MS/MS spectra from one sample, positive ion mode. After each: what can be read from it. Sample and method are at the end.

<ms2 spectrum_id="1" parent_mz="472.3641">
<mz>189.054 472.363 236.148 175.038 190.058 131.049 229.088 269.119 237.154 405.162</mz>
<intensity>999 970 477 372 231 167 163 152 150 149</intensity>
<assignment>"C11H9O3+" "C26H50NO6+ precursor" "" "C10H7O3+" "" "C9H7O+" "" "" "" ""</assignment>
</ms2>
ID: Ion formula probably C26H50NO6+. Retention time: 422 s.

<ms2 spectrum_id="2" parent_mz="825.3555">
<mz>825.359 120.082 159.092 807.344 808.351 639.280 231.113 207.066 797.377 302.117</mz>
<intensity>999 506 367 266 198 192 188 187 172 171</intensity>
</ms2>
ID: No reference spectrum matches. No formula scored well. Precursor loses H2O to 807.344. By mass alone: 159.092 C10H11N2+. Possible markers: 159.092 (tryptophan immonium). Retention time: 275 s.

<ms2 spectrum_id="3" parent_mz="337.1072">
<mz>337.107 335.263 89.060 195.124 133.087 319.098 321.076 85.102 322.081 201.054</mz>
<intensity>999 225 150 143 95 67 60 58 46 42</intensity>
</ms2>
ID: Ion C20H17O5+, likely [M+H]+ of C20H16O5; structure open. Retention time: 408 s.

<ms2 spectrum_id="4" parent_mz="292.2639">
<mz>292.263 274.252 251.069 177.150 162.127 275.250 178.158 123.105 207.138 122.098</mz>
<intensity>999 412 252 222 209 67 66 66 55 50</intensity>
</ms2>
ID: Ion C19H34NO+, likely [M+H]+ of C19H33NO; structure open. Retention time: 283 s.

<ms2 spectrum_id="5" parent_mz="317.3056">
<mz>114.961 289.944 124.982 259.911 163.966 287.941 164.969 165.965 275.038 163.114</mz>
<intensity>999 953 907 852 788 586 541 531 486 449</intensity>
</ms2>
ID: Ion formula probably C19H41O3+. Much of the strong signal is not assigned to this ion. Retention time: 451 s.

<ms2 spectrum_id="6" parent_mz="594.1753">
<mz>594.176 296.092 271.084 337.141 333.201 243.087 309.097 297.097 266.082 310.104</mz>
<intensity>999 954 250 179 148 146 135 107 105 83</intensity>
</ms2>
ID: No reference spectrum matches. Candidate ion formulas, none certain: C26H32N3O11S+ 0.10. Retention time: 343 s.

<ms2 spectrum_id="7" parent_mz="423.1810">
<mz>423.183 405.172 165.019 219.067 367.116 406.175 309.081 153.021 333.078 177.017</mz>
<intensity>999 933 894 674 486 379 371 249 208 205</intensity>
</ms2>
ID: Ion C25H27O6+, likely [M+H]+ of C25H26O6; structure open. Retention time: 380 s.

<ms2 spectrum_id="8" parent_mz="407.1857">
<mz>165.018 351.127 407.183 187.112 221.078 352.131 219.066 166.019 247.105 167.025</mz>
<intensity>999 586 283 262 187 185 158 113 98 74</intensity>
<assignment>"C8H5O4+" "" "C25H27O5+ precursor" "C13H15O+" "" "" "C12H11O4+" "" "" ""</assignment>
</ms2>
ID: Ion C25H27O5+, likely [M+H]+ of C25H26O5; structure open. Retention time: 342 s.
Possible structures for C25H26O5 [M+H]+ (probability): 0.17 Euchrenone A10, CC(C)=CCc1c(O)cc(O)c2c1OC(c1ccc3c(c1)C=CC(C)(C)O3)CC2=O; 0.06 CC(C)=CCc1c(O)cc2c(c1O)C(=O)CC(c1ccc3c(c1)C=CC(C)(C)O3)O2; 0.77 something else

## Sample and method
Organism: Citrus sinensis
MS platform: maXis 4G
Preparation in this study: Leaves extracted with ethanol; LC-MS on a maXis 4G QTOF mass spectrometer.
Method: maXis 4G LC-MS
Material: leaf
Extract: ethanol
Data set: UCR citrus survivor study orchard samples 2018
